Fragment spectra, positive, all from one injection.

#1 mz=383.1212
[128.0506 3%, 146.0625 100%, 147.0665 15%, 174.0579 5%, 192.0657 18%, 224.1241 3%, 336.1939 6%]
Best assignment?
Composition C20H19N2O6+; not identified further. This ion alone may not settle the call. Much of the strong signal is not assigned to this ion. tR 3.2 min.

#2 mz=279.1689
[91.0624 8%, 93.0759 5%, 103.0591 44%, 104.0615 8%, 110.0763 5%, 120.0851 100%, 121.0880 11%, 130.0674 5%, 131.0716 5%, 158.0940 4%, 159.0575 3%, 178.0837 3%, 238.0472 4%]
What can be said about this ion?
Composition C15H23N2O3+; not identified further. A better scan would help confirm this. Much of the strong signal is not assigned to this ion. tR 3.2 min.

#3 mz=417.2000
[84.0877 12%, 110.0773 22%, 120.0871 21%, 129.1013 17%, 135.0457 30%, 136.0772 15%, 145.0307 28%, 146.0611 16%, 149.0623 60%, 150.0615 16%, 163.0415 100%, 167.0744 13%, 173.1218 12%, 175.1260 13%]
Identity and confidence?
Tentative composition C22H29N2O6+. Much of the strong signal is not assigned to this ion. tR 3.2 min.

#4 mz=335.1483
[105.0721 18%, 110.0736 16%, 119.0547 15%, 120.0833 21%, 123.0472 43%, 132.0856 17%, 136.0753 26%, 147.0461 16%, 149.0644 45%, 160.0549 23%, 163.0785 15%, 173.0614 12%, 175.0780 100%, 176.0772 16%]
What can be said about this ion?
Tentative composition C18H23O6+. A better scan would help confirm this. Much of the strong signal is not assigned to this ion. tR 3.3 min.

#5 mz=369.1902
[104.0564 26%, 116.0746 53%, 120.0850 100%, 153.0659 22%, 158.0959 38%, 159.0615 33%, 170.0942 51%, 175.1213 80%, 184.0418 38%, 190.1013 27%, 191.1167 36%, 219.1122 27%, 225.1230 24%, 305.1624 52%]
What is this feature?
No formula scored well. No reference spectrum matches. tR 3.3 min.

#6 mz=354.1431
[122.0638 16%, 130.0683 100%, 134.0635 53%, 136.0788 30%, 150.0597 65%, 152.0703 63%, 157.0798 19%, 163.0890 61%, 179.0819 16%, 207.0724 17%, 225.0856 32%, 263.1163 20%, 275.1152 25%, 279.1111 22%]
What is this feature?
Tentative composition C19H20N3O4+. A better scan would help confirm this. Much of the strong signal is not assigned to this ion. tR 3.3 min.

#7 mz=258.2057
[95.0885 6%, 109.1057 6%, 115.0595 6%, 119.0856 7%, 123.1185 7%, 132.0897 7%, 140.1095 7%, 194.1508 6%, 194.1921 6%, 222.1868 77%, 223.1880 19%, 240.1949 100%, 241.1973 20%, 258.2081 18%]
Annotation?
Likely formula C14H27NO3 ([M+H]+, ion C14H28NO3+). (p = 0.89). tR 3.3 min.
Candidates for C14H27NO3 [M+H]+, with the chance of each: CC1NC(CCCCCCCC(=O)O)CCC1O (0.12); something else (0.88)
Annotated peaks: 258.2081 C14H28NO3+ precursor; 240.1949 C14H26NO2+ (loss of H2O); 222.1868 C14H24NO+ (loss of 2 H2O); 194.1921 C13H24N+ (loss of CH2O2 + H2O); 119.0856 C9H11+ (loss of C5H17NO3)

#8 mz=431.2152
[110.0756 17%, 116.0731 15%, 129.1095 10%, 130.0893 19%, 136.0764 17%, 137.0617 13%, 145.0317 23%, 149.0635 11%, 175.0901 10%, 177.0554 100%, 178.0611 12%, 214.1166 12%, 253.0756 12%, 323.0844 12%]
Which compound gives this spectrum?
Tentative composition C23H31N2O6+. Much of the strong signal is not assigned to this ion. tR 3.3 min.

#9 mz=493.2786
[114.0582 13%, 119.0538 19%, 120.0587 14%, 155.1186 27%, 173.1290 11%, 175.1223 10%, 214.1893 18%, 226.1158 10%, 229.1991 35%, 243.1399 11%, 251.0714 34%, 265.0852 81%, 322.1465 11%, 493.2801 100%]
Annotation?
[M+H]+ of C28H36N4O4; a weak lead is O=C1C2c3cc(ccc3OC2c2ccc(O)cc2)C2CC(O)=NCCCN1CCCCNCCCN2 or something close to it. A better scan would help confirm this. (p = 0.51). tR 3.3 min.
Candidates for C28H36N4O4 [M+H]+, with the chance of each: O=C1C2c3cc(ccc3OC2c2ccc(O)cc2)C2CC(O)=NCCCN1CCCCNCCCN2 (0.31); O=C1CC2NCCCNCCCCN(CCCN1)C(=O)C=Cc1ccc(O)c(c1)Oc1ccc2cc1 (0.11); O=C1CC2NCCCNCCCCN(CCCN1)C(=O)C1c3c(cccc32)OC1c1ccc(O)cc1 (0.10); O=C1CC2NCCCCNCCCN(CCCN1)C(=O)C1c3cc2ccc3OC1c1ccc(O)cc1 (0.05); something else (0.43)
Annotated peaks: 493.2801 C28H37N4O4+ precursor; 322.1465 C20H20NO3+ (loss of C8H17N3O); 265.0852 C17H13O3+; 251.0714 C16H11O3+; 243.1399 C16H19O2+; 175.1223 C11H15N2+; 173.1290 C8H17N2O2+; 155.1186 C8H15N2O+

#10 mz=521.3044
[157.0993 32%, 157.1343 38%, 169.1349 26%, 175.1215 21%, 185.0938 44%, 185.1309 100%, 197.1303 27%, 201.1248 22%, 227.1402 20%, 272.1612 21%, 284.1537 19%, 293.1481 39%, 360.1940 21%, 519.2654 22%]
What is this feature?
Low-mass fragments fit 169.1349 C9H17N2O+. No formula scored well. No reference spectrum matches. tR 3.3 min.

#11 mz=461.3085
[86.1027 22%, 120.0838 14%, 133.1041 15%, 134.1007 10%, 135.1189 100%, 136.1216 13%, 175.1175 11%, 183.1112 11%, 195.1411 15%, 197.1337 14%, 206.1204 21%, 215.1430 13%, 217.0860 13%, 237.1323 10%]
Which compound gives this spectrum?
Tentative composition C24H45O8+. This ion alone may not settle the call. Much of the strong signal is not assigned to this ion. tR 3.3 min.

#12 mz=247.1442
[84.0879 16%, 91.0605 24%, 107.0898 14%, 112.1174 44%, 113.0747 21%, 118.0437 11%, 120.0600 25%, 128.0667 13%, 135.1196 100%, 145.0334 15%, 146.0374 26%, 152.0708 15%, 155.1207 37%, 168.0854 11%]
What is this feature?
Tentative composition C14H19N2O2+. A better scan would help confirm this. Much of the strong signal is not assigned to this ion. tR 3.4 min.

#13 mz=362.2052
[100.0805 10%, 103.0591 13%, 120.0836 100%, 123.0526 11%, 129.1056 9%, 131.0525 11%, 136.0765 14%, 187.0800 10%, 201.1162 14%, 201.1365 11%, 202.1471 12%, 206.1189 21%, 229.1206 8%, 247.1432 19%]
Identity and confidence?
Tentative composition C19H28N3O4+. Much of the strong signal is not assigned to this ion. tR 3.4 min.

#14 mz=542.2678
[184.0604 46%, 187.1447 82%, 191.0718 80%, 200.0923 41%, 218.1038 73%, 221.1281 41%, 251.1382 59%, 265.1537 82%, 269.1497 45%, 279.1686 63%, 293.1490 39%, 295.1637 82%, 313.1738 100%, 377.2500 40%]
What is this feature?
Likely formula C25H39N3O10 ([M+H]+, ion C25H40N3O10+). (p = 0.78). tR 3.4 min.
Candidates for C25H39N3O10 [M+H]+, with the chance of each: CC(C)CC(NC(=O)C(NCC(=O)C(O)C(O)C(O)CO)C(C)O)C(=O)NC(Cc1ccccc1)C(=O)O (in silico) (0.11); CCC(C)C(NC(=O)C(NCC(=O)C(O)C(O)C(O)CO)C(C)O)C(=O)NC(Cc1ccccc1)C(=O)O (in silico) (0.07); something else (0.82)
Annotated peaks: 293.1490 C15H21N2O4+; 269.1497 C13H21N2O4+; 265.1537 C14H21N2O3+; 251.1382 C13H19N2O3+; 221.1281 C12H17N2O2+; 218.1038 C9H16NO5+; 200.0923 C9H14NO4+; 191.0718 C11H11O3+; 187.1447 C9H19N2O2+; 184.0604 C8H10NO4+

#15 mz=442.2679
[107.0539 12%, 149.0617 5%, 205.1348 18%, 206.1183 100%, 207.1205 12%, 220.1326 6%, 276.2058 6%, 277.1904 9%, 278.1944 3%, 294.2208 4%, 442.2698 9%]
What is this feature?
Likely formula C25H35N3O4 ([M+H]+, ion C25H36N3O4+). Likely class: Phenols. (p = 0.87). tR 3.4 min.
Candidates for C25H35N3O4 [M+H]+, with the chance of each: NCCCCN(CCCNC(=O)CCc1ccc(O)cc1)C(=O)CCc1ccc(O)cc1 (in silico) (0.11); O=C(CCc1ccc(O)cc1)NCCCCNCCCNC(=O)CCc1ccc(O)cc1 (in silico) (0.05); something else (0.84)
Annotated peaks: 442.2698 C25H36N3O4+ precursor; 277.1904 C16H25N2O2+ (loss of C9H11NO2); 276.2058 C16H26N3O+ (loss of C9H10O3); 220.1326 C13H18NO2+; 206.1183 C12H16NO2+; 205.1348 C12H17N2O+

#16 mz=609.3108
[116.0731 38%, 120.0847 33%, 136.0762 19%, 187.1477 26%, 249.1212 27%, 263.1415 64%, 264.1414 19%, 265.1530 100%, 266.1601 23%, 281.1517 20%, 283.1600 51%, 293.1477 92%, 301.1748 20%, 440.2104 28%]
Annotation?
Tentative composition C29H45N4O10+. (p = 0.52). tR 3.5 min.
Annotated peaks: 283.1600 C9H23N4O6+; 266.1601 C11H24NO6+; 187.1477 C14H19+; 136.0762 C8H10NO+

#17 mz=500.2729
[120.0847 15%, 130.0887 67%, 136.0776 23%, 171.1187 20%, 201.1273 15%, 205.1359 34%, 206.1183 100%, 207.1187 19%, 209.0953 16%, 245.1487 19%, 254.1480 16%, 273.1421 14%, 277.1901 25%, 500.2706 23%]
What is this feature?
Tentative composition C27H38N3O6+. (p = 0.55). tR 3.5 min.
Candidates for C27H37N3O6 [M+H]+, with the chance of each: O=C(CO)NCCCCN(CCCNC(=O)CCc1ccc(O)cc1)C(=O)CCc1ccc(O)cc1 (in silico) (0.11); something else (0.89)
Annotated peaks: 500.2706 C27H38N3O6+ precursor; 277.1901 C16H25N2O2+; 245.1487 C11H21N2O4+; 209.0953 C15H13O+; 207.1187 C16H15+; 206.1183 C12H16NO2+; 201.1273 C14H17O+

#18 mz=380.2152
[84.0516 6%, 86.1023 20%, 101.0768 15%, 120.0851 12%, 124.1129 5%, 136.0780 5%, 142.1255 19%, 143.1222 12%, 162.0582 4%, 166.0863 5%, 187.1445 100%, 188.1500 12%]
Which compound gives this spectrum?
Likely formula C19H29N3O5 ([M+H]+, ion C19H30N3O5+). Likely class: Polypeptides. (p = 0.89). tR 3.5 min.
Candidates for C19H29N3O5 [M+H]+, with the chance of each: Thr-Leu-Phe, CC(C)CC(NC(=O)C(N)C(C)O)C(=O)NC(Cc1ccccc1)C(=O)O (0.12); Thr-Ile-Phe, CCC(C)C(NC(=O)C(N)C(C)O)C(=O)NC(Cc1ccccc1)C(=O)O (0.11); something else (0.77)
Annotated peaks: 187.1445 C9H19N2O2+ (loss of C10H11NO3); 166.0863 C9H12NO2+; 124.1129 C8H14N+

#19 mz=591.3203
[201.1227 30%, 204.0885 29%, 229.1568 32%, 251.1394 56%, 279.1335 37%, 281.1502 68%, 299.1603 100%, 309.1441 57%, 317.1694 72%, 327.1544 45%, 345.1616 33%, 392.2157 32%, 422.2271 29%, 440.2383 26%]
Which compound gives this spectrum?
Likely formula C26H46N4O11 ([M+H]+, ion C26H47N4O11+). (p = 0.74). tR 3.5 min.
Annotated peaks: 440.2383 C21H34N3O7+ (loss of C5H13NO4); 345.1616 C10H25N4O9+; 327.1544 C15H23N2O6+; 309.1441 C15H21N2O5+; 299.1603 C14H23N2O5+; 281.1502 C14H21N2O4+; 279.1335 C14H19N2O4+; 251.1394 C13H19N2O3+; 229.1568 C11H21N2O3+; 204.0885 C8H14NO5+; 201.1227 C9H17N2O3+

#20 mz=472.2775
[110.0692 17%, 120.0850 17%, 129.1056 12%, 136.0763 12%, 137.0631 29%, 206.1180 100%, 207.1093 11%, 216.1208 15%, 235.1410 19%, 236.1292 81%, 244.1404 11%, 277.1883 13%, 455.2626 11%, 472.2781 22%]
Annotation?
Likely formula C26H37N3O5 ([M+H]+, ion C26H38N3O5+). Likely class: Phenols. A better scan would help confirm this. (p = 0.88). tR 3.5 min.
Candidates for C26H37N3O5 [M+H]+, with the chance of each: COc1cc(CCC(=O)NCCCN(CCCCN)C(=O)CCc2ccc(O)cc2)ccc1O (in silico) (0.11); COc1cc(CCC(=O)N(CCCCN)CCCNC(=O)CCc2ccc(O)cc2)ccc1O (in silico) (0.04); something else (0.85)
Annotated peaks: 472.2781 C26H38N3O5+ precursor; 236.1292 C13H18NO3+; 206.1180 C12H16NO2+; 136.0763 C8H10NO+

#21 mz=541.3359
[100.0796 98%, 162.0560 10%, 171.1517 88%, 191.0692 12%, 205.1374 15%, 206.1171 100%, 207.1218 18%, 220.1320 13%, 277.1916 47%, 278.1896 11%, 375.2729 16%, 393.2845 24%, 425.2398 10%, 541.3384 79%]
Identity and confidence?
Likely formula C30H44N4O5 ([M+H]+, ion C30H45N4O5+). Likely class: Phenols. A better scan would help confirm this. (p = 0.78). tR 3.5 min.
Candidates for C30H44N4O5 [M+H]+, with the chance of each: CC(=O)NCCCNCCCCN(CCCNC(=O)CCc1ccc(O)cc1)C(=O)CCc1ccc(O)cc1 (in silico) (0.14); something else (0.86)
Annotated peaks: 541.3384 C30H45N4O5+ precursor; 393.2845 C21H37N4O3+ (loss of C9H8O2); 278.1896 C20H24N+; 277.1916 C16H25N2O2+; 206.1171 C12H16NO2+; 162.0560 C9H8NO2+

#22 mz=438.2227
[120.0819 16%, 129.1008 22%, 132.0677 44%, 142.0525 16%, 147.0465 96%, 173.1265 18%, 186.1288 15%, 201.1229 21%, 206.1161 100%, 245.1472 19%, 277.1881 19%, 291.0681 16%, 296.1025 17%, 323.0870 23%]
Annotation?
Low-mass fragments fit 120.0819 C8H10N+. No formula scored well. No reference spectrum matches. tR 3.5 min.

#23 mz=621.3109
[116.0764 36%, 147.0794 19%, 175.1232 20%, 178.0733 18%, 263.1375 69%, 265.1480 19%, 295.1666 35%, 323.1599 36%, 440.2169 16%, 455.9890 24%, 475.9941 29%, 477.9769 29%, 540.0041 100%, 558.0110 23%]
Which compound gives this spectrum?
Tentative composition C30H45N4O10+. This ion alone may not settle the call. (p = 0.71). tR 3.5 min.
Annotated peaks: 440.2169 C24H30N3O5+ (loss of C6H15NO5); 323.1599 C16H23N2O5+; 295.1666 C15H23N2O4+; 175.1232 C11H15N2+

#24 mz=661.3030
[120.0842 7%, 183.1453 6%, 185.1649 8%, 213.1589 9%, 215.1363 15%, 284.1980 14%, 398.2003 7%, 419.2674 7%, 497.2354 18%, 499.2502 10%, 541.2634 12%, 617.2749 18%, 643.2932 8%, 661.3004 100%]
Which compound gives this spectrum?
Tentative composition C30H46N4NaO11+. This ion alone may not settle the call. (p = 0.70). tR 3.6 min.
Annotated peaks: 661.3004 C30H46N4NaO11+ precursor; 643.2932 C30H44N4NaO10+ (loss of H2O); 215.1363 C8H20N2NaO3+; 185.1649 C10H21N2O+

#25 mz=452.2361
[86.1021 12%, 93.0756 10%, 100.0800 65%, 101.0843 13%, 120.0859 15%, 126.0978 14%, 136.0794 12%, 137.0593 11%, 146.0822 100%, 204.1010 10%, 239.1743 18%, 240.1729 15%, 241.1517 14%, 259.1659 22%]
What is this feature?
Tentative composition C22H34N3O7+. A better scan would help confirm this. (p = 0.84). tR 3.6 min.
Annotated peaks: 259.1659 C12H23N2O4+ (loss of C10H11NO3); 239.1743 C13H23N2O2+; 204.1010 C12H14NO2+; 146.0822 C6H12NO3+; 137.0593 C8H9O2+

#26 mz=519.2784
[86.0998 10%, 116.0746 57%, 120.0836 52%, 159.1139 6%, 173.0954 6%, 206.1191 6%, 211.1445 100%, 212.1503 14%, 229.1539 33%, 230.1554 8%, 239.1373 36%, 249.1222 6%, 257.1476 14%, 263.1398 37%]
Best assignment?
Likely formula C26H38N4O7 ([M+H]+, ion C26H39N4O7+). Likely class: Carboxylic acids and derivatives. (p = 0.86). tR 3.6 min.
Annotated peaks: 263.1398 C14H19N2O3+; 257.1476 C7H21N4O6+; 249.1222 C13H17N2O3+; 229.1539 C11H21N2O3+; 211.1445 C11H19N2O2+; 206.1191 C12H16NO2+; 173.0954 C12H13O+; 159.1139 C7H15N2O2+

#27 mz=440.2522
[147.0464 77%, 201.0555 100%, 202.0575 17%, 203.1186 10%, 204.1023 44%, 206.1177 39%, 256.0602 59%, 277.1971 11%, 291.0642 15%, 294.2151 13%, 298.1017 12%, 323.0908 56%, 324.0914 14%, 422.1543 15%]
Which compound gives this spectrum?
Likely formula C25H33N3O4 ([M+H]+, ion C25H34N3O4+). A better scan would help confirm this. (p = 0.91). tR 3.6 min.
Candidates for C25H33N3O4 [M+H]+, with the chance of each: O=C(C=Cc1ccc(O)cc1)NCCCCNCCCNC(=O)CCc1ccc(O)cc1 (in silico) (0.17); something else (0.83)
Annotated peaks: 277.1971 C21H25+ (loss of C4H9N3O4); 256.0602 C14H10NO4+ (loss of C11H24N2); 206.1177 C12H16NO2+; 204.1023 C12H14NO2+; 203.1186 C12H15N2O+; 201.0555 C12H9O3+

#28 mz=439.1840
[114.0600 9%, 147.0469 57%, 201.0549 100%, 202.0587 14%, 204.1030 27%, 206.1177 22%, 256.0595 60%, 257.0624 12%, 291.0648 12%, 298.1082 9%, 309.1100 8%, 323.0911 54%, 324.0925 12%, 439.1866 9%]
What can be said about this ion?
Likely formula C24H26N2O6 ([M+H]+, ion C24H27N2O6+). (p = 0.74). tR 3.6 min.
Annotated peaks: 439.1866 C24H27N2O6+ precursor; 323.0911 C19H15O5+ (loss of C5H12N2O); 309.1100 C14H17N2O6+ (loss of C10H10); 298.1082 C17H16NO4+ (loss of C7H11NO2); 291.0648 C18H11O4+ (loss of C6H16N2O2); 256.0595 C14H10NO4+ (loss of C10H17NO2); 206.1177 C12H16NO2+; 204.1030 C12H14NO2+; 201.0549 C12H9O3+

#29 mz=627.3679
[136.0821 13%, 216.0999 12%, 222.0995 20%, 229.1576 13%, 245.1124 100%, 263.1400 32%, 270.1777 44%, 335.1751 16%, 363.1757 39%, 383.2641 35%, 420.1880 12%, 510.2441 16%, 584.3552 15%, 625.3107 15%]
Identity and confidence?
Tentative composition C29H51N6O9+. The call may need more than this one scan. (p = 0.52). tR 3.6 min.
Annotated peaks: 510.2441 C24H36N3O9+ (loss of C5H15N3); 335.1751 C21H23N2O2+; 270.1777 C8H24N5O5+; 263.1400 C14H19N2O3+; 245.1124 C10H17N2O5+

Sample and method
Sample origin: Mus musculus
Mass spectrometer: maXis 4G
Preparation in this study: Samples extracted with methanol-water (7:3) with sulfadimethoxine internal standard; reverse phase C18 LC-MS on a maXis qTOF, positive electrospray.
Run details: extract: methanol-water (7:3); treatment: PLT bile acid gavage; material: feces
Study: Bile acids gavage experiment
